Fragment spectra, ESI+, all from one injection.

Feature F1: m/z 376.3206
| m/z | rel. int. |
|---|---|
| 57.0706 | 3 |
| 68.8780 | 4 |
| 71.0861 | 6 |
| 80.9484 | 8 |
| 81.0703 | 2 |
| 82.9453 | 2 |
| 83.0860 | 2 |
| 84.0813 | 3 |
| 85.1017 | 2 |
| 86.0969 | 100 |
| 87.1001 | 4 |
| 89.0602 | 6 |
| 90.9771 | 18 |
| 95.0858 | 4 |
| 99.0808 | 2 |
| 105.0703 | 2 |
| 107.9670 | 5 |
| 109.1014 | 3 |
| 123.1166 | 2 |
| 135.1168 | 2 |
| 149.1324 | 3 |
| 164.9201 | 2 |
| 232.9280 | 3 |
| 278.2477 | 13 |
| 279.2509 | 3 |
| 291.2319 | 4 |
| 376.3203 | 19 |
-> Likely formula C24H41NO2 ([M+H]+, ion C24H42NO2+). Observed at 5.8 min.
Assigned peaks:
- m/z 376.3203 C24H42NO2+ precursor
- m/z 291.2319 C19H31O2+ (loss of C5H11N)
- m/z 278.2477 C18H32NO+ (loss of C6H10O)
- m/z 86.0969 C5H12N+
- m/z 71.0861 C5H11+

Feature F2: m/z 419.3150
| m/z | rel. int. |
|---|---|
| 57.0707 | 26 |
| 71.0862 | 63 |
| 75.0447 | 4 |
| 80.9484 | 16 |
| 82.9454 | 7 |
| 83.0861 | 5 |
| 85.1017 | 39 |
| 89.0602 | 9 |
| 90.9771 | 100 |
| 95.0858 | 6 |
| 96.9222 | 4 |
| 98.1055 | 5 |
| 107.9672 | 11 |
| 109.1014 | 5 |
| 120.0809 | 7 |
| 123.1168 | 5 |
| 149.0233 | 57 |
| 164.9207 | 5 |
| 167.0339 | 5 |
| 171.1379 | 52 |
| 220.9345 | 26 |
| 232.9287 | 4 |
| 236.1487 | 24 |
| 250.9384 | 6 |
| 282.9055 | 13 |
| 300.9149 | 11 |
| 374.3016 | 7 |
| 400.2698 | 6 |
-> Likely formula C26H42O4 ([M+H]+, ion C26H43O4+). Observed at 5.9 min.
Chance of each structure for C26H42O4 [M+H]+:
- Maxacalcitol, C=C1C(=CC=C2CCCC3(C)C2CCC3C(C)OCCC(C)(C)O)CC(O)CC1O: 13%
- Diisononyl phthalate, CC(C)CCCCCCOC(=O)c1ccccc1C(=O)OCCCCCCC(C)C: 11%
- Bis(3,5,5-trimethylhexyl) phthalate, CC(CCOC(=O)c1ccccc1C(=O)OCCC(C)CC(C)(C)C)CC(C)(C)C: 5%
- Octyl decyl phthalate, CCCCCCCCCCOC(=O)c1ccccc1C(=O)OCCCCCCCC: 3%
- 2-(16-methylheptadecoxycarbonyl)benzoic acid, CC(C)CCCCCCCCCCCCCCCOC(=O)c1ccccc1C(=O)O: 3%
- not listed: 65%
Assigned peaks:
- m/z 171.1379 C10H19O2+
- m/z 167.0339 C8H7O4+
- m/z 149.0233 C8H5O3+
- m/z 109.1014 C8H13+
- m/z 95.0858 C7H11+
- m/z 85.1017 C6H13+
- m/z 83.0861 C6H11+
- m/z 75.0447 C3H7O2+
- m/z 71.0862 C5H11+
- m/z 57.0707 C4H9+

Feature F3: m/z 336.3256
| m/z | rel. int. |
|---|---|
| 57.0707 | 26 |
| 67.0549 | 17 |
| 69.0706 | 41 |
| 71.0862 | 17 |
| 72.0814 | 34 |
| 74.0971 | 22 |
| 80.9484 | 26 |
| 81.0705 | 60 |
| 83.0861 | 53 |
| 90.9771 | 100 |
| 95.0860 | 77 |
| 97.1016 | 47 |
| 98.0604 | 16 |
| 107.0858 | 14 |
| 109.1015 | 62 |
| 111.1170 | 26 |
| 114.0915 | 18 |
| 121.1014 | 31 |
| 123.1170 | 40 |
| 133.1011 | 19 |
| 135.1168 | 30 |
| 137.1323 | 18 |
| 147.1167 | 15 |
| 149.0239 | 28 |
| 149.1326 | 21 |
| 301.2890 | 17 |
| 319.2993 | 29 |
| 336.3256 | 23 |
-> Tentative composition C22H42NO+. Observed at 5.9 min.
Assigned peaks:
- m/z 336.3256 C22H42NO+ precursor
- m/z 319.2993 C22H39O+ (loss of NH3)
- m/z 301.2890 C22H37+ (loss of H2O + NH3)
- m/z 149.1326 C11H17+
- m/z 147.1167 C11H15+
- m/z 137.1323 C10H17+
- m/z 135.1168 C10H15+
- m/z 133.1011 C10H13+
- m/z 121.1014 C9H13+
- m/z 114.0915 C6H12NO+
- m/z 111.1170 C8H15+
- m/z 109.1015 C8H13+
- m/z 107.0858 C8H11+
- m/z 98.0604 C5H8NO+
- m/z 97.1016 C7H13+
- m/z 95.0860 C7H11+
- m/z 83.0861 C6H11+
- m/z 81.0705 C6H9+
- m/z 74.0971 C4H12N+
- m/z 72.0814 C4H10N+
- m/z 71.0862 C5H11+
- m/z 69.0706 C5H9+
- m/z 67.0549 C5H7+
- m/z 57.0707 C4H9+

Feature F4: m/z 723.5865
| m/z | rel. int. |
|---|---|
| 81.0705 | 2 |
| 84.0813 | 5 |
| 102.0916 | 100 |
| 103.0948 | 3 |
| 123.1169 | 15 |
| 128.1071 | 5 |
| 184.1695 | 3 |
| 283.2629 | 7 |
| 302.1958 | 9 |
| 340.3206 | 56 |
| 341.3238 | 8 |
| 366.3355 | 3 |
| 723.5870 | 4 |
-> Tentative composition C42H79N2O7+. Observed at 5.9 min.
Assigned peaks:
- m/z 723.5870 C42H79N2O7+ precursor
- m/z 340.3206 C21H42NO2+
- m/z 302.1958 C15H28NO5+
- m/z 283.2629 C18H35O2+
- m/z 128.1071 C7H14NO+
- m/z 102.0916 C5H12NO+
- m/z 84.0813 C5H10N+

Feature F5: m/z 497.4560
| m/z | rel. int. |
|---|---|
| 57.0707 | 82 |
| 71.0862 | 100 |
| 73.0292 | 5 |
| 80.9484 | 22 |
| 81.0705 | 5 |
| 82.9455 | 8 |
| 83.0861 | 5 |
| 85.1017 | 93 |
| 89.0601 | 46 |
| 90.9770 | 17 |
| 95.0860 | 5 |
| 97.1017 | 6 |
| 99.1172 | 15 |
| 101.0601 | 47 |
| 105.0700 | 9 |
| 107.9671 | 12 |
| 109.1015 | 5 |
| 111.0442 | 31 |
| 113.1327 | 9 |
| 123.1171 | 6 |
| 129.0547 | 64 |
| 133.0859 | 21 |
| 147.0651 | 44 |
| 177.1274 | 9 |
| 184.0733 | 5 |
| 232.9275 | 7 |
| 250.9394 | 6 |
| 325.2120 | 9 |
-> Low-mass fragments fit 129.0547 C6H9O3+, 113.1327 C8H17+, 111.0442 C6H7O2+, 105.0700 C8H9+, 101.0601 C5H9O2+, 99.1172 C7H15+, 97.1017 C7H13+, 95.0860 C7H11+, 89.0601 C4H9O2+, 85.1017 C6H13+, 83.0861 C6H11+, 81.0705 C6H9+, 71.0862 C5H11+, 57.0707 C4H9+. Commonly read as 89.0601 (polyethylene glycol unit), though other structures fit. Observed at 6.0 min.

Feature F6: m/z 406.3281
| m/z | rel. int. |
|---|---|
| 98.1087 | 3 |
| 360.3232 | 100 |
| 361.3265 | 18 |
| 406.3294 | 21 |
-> Tentative composition C23H45NNaO3+. A better scan would help confirm this. Observed at 6.0 min.
Chance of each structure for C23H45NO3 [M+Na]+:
- Serinolamide A, CCCCCCCCCCCCCC=CCCC(=O)N(C)C(CO)COC: 19%
- not listed: 81%
Assigned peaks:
- m/z 406.3294 C23H45NNaO3+ precursor
- m/z 360.3232 C22H43NNaO+ (loss of CH2O2)

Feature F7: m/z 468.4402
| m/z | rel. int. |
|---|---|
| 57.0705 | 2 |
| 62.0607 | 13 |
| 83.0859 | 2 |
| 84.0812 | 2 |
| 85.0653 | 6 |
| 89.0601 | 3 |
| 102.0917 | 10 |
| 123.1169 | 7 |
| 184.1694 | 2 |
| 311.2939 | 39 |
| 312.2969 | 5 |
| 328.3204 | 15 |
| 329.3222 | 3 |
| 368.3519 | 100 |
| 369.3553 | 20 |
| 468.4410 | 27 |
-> [M+H]+ of C29H57NO3; probably CCCCCCCCCCCCCCCCCC(=O)OCCN1C(C)(C)CC(O)CC1(C)C or a near isomer. Observed at 6.1 min.
Chance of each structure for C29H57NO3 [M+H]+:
- CCCCCCCCCCCCCCCCCC(=O)OCCN1C(C)(C)CC(O)CC1(C)C: 70%
- not listed: 30%
Assigned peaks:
- m/z 468.4410 C29H58NO3+ precursor
- m/z 368.3519 C23H46NO2+
- m/z 328.3204 C20H42NO2+
- m/z 311.2939 C20H39O2+
- m/z 102.0917 C5H12NO+
- m/z 85.0653 C5H9O+
- m/z 62.0607 C2H8NO+

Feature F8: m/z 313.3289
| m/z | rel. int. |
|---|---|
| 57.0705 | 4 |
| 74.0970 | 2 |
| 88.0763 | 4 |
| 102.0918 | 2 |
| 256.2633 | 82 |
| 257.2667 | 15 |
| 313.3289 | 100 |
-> [M+H]+ of C20H41NO; a weak lead is N-ethyloctadecanamide, CCCCCCCCCCCCCCCCCC(=O)NCC or something close to it. Class: Fatty Acyls. What was isolated is the M+1 isotope of that ion. Observed at 6.1 min.

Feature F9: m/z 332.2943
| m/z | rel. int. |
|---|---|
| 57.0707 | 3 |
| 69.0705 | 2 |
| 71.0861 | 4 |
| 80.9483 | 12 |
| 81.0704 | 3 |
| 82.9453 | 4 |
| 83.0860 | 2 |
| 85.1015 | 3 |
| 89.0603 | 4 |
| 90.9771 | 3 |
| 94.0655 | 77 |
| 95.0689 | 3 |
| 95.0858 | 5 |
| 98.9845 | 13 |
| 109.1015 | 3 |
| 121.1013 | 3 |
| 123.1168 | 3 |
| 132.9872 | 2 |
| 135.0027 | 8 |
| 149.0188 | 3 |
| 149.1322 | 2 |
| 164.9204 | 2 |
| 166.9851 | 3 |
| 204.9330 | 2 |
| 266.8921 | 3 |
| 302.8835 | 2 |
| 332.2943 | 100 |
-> Likely formula C22H37NO ([M+H]+, ion C22H38NO+). Observed at 6.2 min.
Chance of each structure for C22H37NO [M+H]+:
- N-phenylhexadecanamide, CCCCCCCCCCCCCCCC(=O)Nc1ccccc1: 15%
- not listed: 85%
Assigned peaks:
- m/z 332.2943 C22H38NO+ precursor
- m/z 109.1015 C8H13+
- m/z 95.0858 C7H11+
- m/z 94.0655 C6H8N+
- m/z 85.1015 C6H13+
- m/z 71.0861 C5H11+

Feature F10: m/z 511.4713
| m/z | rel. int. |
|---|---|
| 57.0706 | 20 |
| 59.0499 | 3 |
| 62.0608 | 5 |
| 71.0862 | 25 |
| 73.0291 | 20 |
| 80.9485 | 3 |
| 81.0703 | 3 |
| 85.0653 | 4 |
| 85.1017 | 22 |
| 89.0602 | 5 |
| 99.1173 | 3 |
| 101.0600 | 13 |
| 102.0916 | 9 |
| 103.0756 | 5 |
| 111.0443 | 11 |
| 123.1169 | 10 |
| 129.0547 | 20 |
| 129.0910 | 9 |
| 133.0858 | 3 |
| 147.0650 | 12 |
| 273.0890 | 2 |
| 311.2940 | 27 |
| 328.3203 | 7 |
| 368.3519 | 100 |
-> Ion formula C32H63O4+; adduct and structure open. Class: Fatty Acyls. A better scan would help confirm this. Observed at 6.2 min.
Assigned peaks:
- m/z 311.2940 C20H39O2+
- m/z 147.0650 C6H11O4+
- m/z 129.0910 C7H13O2+
- m/z 129.0547 C6H9O3+
- m/z 111.0443 C6H7O2+
- m/z 103.0756 C5H11O2+
- m/z 101.0600 C5H9O2+
- m/z 85.1017 C6H13+
- m/z 73.0291 C3H5O2+
- m/z 71.0862 C5H11+
- m/z 57.0706 C4H9+

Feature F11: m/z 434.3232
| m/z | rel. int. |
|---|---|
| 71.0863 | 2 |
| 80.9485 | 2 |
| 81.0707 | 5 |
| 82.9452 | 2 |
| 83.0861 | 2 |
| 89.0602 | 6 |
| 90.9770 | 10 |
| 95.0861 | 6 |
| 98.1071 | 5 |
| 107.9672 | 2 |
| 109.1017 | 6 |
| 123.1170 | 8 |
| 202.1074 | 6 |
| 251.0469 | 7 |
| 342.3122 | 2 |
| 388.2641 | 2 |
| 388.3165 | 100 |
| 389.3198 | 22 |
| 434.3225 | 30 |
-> Low-mass fragments fit 109.1017 C8H13+, 95.0861 C7H11+, 89.0602 C4H9O2+, 81.0707 C6H9+. Observed at 6.2 min.

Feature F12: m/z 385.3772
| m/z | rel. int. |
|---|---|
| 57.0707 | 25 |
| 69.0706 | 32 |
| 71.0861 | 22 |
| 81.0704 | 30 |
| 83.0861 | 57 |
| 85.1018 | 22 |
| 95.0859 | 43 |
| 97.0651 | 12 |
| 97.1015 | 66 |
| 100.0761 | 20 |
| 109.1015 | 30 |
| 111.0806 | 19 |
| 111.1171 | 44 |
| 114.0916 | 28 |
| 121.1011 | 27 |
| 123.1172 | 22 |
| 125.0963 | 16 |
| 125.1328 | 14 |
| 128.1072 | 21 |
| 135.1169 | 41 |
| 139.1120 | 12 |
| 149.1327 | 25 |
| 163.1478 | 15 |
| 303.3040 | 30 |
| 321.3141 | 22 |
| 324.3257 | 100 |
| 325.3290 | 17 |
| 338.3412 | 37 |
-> Low-mass fragments fit 163.1478 C12H19+, 149.1327 C11H17+, 139.1120 C9H15O+, 135.1169 C10H15+, 128.1072 C7H14NO+, 125.1328 C9H17+, 125.0963 C8H13O+, 121.1011 C9H13+, 114.0916 C6H12NO+, 111.1171 C8H15+, 111.0806 C7H11O+, 109.1015 C8H13+, 100.0761 C5H10NO+, 97.1015 C7H13+, 97.0651 C6H9O+, 95.0859 C7H11+, 85.1018 C6H13+, 83.0861 C6H11+, 81.0704 C6H9+, 71.0861 C5H11+, 69.0706 C5H9+, 57.0707 C4H9+. Ranked ion formulas (unconfirmed): C23H49N2O2+ (96% of fragment height). Observed at 6.2 min.

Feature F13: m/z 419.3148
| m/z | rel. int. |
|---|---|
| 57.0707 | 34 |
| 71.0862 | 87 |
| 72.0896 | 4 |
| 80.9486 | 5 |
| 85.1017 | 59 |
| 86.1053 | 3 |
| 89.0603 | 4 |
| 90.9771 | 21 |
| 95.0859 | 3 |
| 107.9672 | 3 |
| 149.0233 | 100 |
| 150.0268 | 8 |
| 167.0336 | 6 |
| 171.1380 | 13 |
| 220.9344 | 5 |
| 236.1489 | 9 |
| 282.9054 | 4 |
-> Ranked ion formulas (unconfirmed): C26H43O4+ (64% of fragment height). If C26H43O4+: peaks explained: 171.1380 C10H19O2+, 167.0336 C8H7O4+, 149.0233 C8H5O3+, 85.1017 C6H13+, 71.0862 C5H11+, 57.0707 C4H9+. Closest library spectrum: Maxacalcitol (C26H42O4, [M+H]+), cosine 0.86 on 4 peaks; too weak to name it. Observed at 6.2 min.

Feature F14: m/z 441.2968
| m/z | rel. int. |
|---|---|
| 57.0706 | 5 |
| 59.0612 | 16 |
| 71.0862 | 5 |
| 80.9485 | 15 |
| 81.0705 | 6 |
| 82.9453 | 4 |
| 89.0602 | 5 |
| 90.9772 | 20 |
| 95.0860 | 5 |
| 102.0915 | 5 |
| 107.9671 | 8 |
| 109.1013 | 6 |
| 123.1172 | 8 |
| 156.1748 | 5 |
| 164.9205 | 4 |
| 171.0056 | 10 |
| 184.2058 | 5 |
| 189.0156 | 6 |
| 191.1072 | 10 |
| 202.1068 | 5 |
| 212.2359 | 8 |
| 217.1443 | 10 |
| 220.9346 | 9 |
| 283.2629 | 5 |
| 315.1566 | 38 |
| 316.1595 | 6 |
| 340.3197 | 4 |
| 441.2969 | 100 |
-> Likely formula C26H42O4 ([M+Na]+, ion C26H42NaO4+). Observed at 6.3 min.
Chance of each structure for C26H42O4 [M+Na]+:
- Diisononyl phthalate, CC(C)CCCCCCOC(=O)c1ccccc1C(=O)OCCCCCCC(C)C: 36%
- bis(3,4,4-trimethylhexyl) benzene-1,2-dicarboxylate, CCC(C)(C)C(C)CCOC(=O)c1ccccc1C(=O)OCCC(C)C(C)(C)CC: 7%
- CCCCC(C)CCCOC(=O)c1ccccc1C(=O)OCCCCCCC(C)C: 6%
- Bis(3,5,5-trimethylhexyl) phthalate, CC(CCOC(=O)c1ccccc1C(=O)OCCC(C)CC(C)(C)C)CC(C)(C)C: 5%
- not listed: 46%
Assigned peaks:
- m/z 441.2969 C26H42NaO4+ precursor
- m/z 315.1566 C17H24NaO4+
- m/z 283.2629 C18H35O2+
- m/z 217.1443 C11H21O4+
- m/z 191.1072 C12H15O2+
- m/z 189.0156 C8H6NaO4+
- m/z 109.1013 C8H13+
- m/z 95.0860 C7H11+
- m/z 81.0705 C6H9+
- m/z 71.0862 C5H11+
- m/z 57.0706 C4H9+

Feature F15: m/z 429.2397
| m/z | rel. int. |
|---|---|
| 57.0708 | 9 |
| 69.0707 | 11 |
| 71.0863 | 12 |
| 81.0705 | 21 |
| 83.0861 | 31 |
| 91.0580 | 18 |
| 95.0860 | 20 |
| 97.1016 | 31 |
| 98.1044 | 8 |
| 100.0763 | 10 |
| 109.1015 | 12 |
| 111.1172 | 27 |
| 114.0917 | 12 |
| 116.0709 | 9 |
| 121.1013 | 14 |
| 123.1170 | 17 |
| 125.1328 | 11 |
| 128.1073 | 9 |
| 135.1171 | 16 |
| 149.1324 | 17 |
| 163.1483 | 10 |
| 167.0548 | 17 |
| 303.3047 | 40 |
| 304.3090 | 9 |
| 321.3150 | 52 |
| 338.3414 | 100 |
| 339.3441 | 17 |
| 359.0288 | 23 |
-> Low-mass fragments fit 163.1483 C12H19+, 149.1324 C11H17+, 135.1171 C10H15+, 128.1073 C7H14NO+, 125.1328 C9H17+, 121.1013 C9H13+, 116.0709 C5H10NO2+, 114.0917 C6H12NO+, 111.1172 C8H15+, 109.1015 C8H13+, 100.0763 C5H10NO+, 97.1016 C7H13+, 95.0860 C7H11+, 83.0861 C6H11+, 81.0705 C6H9+, 71.0863 C5H11+, 69.0707 C5H9+. Observed at 6.3 min.

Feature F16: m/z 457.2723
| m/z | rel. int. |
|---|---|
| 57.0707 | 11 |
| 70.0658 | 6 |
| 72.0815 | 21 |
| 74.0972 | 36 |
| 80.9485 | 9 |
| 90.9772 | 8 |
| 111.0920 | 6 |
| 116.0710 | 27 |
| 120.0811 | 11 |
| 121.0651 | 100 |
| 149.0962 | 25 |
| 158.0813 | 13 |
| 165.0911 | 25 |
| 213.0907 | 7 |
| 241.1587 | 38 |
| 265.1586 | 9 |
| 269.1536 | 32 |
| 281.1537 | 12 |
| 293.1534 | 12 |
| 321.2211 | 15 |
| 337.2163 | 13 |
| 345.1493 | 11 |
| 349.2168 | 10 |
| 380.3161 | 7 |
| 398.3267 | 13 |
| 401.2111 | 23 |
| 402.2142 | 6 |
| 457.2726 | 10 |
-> Losses from the precursor: C4H8 to 401.2111. Ranked ion formulas (unconfirmed): C23H41N2O5S+ (96% of fragment height). The first would be C23H40N2O5S as [M+H]+. If C23H41N2O5S+: fragments: 401.2111 C19H33N2O5S+, 349.2168 C16H33N2O4S+, 345.1493 C15H25N2O5S+, 337.2163 C15H33N2O4S+, 321.2211 C15H33N2O3S+, 293.1534 C12H25N2O4S+, 281.1537 C11H25N2O4S+, 269.1536 C10H25N2O4S+, 265.1586 C11H25N2O3S+, 241.1587 C17H21O+, 165.0911 C10H13O2+, 158.0813 C7H12NO3+, 149.0962 C10H13O+, 121.0651 C8H9O+, 120.0811 C8H10N+, 116.0710 C5H10NO2+, 111.0920 C6H11N2+, 74.0972 C4H12N+, 72.0815 C4H10N+, 70.0658 C4H8N+, 57.0707 C4H9+. Observed at 6.3 min.

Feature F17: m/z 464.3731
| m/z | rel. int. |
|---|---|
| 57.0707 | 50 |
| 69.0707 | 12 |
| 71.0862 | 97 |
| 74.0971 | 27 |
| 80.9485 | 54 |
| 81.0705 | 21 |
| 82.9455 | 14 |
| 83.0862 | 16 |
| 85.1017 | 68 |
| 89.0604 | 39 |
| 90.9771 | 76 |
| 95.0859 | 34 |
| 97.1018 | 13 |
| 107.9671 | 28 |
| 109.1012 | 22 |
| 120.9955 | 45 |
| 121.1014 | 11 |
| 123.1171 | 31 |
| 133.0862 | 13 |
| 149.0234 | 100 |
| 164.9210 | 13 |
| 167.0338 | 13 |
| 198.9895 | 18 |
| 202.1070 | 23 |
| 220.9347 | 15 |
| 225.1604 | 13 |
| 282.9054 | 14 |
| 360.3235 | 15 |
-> Tentative composition C28H50NO4+. Observed at 6.3 min.
Assigned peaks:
- m/z 202.1070 C9H16NO4+
- m/z 167.0338 C8H7O4+
- m/z 149.0234 C8H5O3+
- m/z 121.1014 C9H13+
- m/z 109.1012 C8H13+
- m/z 97.1018 C7H13+
- m/z 95.0859 C7H11+
- m/z 85.1017 C6H13+
- m/z 83.0862 C6H11+
- m/z 81.0705 C6H9+
- m/z 71.0862 C5H11+
- m/z 69.0707 C5H9+
- m/z 57.0707 C4H9+

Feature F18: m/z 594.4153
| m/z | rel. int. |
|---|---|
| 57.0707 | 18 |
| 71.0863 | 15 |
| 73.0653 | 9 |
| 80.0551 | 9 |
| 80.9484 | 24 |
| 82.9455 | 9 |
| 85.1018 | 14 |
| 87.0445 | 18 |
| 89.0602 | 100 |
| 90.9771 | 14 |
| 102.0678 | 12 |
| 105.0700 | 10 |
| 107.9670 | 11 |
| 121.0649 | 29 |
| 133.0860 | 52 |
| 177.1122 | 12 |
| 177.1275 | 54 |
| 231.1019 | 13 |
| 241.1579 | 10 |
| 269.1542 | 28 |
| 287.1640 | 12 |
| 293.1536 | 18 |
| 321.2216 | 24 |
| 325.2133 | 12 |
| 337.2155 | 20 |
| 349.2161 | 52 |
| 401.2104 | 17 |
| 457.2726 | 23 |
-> Low-mass fragments fit 121.0649 C8H9O+, 105.0700 C8H9+, 89.0602 C4H9O2+, 87.0445 C4H7O2+, 85.1018 C6H13+, 73.0653 C4H9O+, 71.0863 C5H11+, 57.0707 C4H9+. Commonly read as 89.0602 (polyethylene glycol unit), though other structures fit. Observed at 6.3 min.

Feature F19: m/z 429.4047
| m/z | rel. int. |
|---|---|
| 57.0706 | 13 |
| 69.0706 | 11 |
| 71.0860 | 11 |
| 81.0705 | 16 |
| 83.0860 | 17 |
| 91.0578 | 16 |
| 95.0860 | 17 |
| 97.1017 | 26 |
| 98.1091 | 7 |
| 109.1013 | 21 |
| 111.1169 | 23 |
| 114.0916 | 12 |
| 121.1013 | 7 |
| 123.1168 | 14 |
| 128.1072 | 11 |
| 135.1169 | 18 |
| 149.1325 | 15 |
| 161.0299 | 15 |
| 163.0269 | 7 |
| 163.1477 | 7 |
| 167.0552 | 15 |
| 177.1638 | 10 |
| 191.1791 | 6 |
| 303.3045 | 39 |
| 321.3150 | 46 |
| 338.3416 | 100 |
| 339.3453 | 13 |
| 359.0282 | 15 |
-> Tentative composition C25H53N2O3+. A better scan would help confirm this. Observed at 6.3 min.
Assigned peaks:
- m/z 338.3416 C22H44NO+ (loss of C3H9NO2)
- m/z 321.3150 C22H41O+
- m/z 303.3045 C22H39+
- m/z 191.1791 C14H23+
- m/z 177.1638 C13H21+
- m/z 163.1477 C12H19+
- m/z 149.1325 C11H17+
- m/z 135.1169 C10H15+
- m/z 128.1072 C7H14NO+
- m/z 121.1013 C9H13+
- m/z 114.0916 C6H12NO+
- m/z 111.1169 C8H15+
- m/z 109.1013 C8H13+
- m/z 97.1017 C7H13+
- m/z 95.0860 C7H11+
- m/z 83.0860 C6H11+
- m/z 81.0705 C6H9+
- m/z 71.0860 C5H11+
- m/z 69.0706 C5H9+
- m/z 57.0706 C4H9+

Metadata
Source: Mus musculus
MS platform: Q Exactive Plus
This injection: strain: Neuro-2a; material: cells; treatment: acetamiprid
Project: Integrated non-targeted lipidomics and metabolomics analyses for fluctuations of neonicotinoids imidacloprid and acetamiprid on Neuro-2a cells
